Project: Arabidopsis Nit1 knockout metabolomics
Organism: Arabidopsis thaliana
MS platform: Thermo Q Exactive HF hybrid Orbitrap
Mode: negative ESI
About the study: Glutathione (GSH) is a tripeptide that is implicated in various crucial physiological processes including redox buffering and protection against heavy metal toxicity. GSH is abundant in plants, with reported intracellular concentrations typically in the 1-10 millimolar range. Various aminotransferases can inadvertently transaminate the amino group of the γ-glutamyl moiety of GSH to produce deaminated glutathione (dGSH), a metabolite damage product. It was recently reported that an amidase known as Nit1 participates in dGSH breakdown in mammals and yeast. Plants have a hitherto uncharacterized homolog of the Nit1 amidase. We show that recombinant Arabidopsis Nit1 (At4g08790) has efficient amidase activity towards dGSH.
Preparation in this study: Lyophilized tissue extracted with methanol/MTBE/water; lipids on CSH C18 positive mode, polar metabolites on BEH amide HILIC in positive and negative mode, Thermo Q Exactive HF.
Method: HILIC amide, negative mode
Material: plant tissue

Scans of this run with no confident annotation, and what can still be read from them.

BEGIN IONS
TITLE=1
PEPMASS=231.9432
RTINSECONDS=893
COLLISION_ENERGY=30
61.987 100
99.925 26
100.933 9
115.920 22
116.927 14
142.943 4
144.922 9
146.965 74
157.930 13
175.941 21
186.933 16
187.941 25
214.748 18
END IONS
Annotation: Likely inorganic or metal-containing ion. The spectrum may be mixed.

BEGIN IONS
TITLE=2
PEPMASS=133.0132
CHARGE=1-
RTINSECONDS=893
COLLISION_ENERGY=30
71.013 73 C3H3O2-
113.947 8
115.003 100 C4H3O4-
133.014 13 C4H5O5- (precursor)
END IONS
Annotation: Ion formula probably C4H5O5-.

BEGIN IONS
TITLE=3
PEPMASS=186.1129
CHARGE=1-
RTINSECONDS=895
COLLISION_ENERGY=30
125.096 77 C8H13O-
142.123 8 C8H16NO-
186.113 100 C9H16NO3- (precursor)
END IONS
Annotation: Tentatively 9-amino-9-oxononanoic acid, NC(=O)CCCCCCCC(=O)O (C9H17NO3, [M-H]-). Likely class: Fatty Acyls.
Ranked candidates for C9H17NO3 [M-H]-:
9-amino-9-oxononanoic acid, NC(=O)CCCCCCCC(=O)O, p=0.50
8-amino-2-methyl-8-oxooctanoic acid, CC(CCCCCC(N)=O)C(=O)O, p=0.04
other, p=0.46

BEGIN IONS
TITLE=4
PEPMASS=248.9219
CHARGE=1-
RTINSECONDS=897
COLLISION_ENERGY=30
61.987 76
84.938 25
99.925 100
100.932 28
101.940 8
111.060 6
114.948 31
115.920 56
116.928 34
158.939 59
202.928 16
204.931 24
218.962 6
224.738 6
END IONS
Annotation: Likely inorganic or metal-containing ion.

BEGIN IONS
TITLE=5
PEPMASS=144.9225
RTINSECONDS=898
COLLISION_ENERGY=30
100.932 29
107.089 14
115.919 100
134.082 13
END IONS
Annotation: Likely inorganic or metal-containing ion. This scan alone may not settle the call.

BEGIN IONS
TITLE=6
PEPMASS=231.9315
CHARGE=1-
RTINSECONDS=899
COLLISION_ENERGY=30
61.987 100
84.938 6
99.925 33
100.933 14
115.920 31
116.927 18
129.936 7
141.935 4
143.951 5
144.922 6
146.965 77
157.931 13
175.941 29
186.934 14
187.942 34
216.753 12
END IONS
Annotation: Likely inorganic or metal-containing ion.
